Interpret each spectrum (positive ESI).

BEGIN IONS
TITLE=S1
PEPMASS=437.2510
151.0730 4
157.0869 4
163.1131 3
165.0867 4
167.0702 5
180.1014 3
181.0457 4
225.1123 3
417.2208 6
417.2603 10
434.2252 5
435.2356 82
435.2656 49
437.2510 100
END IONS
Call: Best ion formula, uncertain: C22H38NaO7+. This scan alone may not settle the call. RT = 4.6 min

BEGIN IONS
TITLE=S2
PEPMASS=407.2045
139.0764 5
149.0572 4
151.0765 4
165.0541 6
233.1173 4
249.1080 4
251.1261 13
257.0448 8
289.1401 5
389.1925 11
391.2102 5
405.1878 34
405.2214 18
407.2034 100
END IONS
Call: Best ion formula, uncertain: C20H32NaO7+. This scan alone may not settle the call. RT = 4.6 min

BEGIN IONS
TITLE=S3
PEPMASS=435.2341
107.0497 25 C7H7O+
131.0493 18 C9H7O+
133.0647 9 C9H9O+
147.0800 8 C10H11O+
173.0948 7 C10H14NaO+
181.0501 7 C9H9O4+
187.1116 8 C13H15O+
203.0705 11 C12H11O3+
307.1697 9
361.1784 7
417.2590 16
432.3377 9
433.2182 27
435.2375 100 precursor
END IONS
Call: Best ion formula, uncertain: C22H36NaO7+. This scan alone may not settle the call. RT = 4.6 min

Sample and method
Sample origin: Homo sapiens
Acquired on: maXis
Preparation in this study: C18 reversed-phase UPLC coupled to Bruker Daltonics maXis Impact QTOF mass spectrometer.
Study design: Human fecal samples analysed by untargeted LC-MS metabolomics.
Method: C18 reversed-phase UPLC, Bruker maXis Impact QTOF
Material: feces
Data set: ONR - Human- QTOF
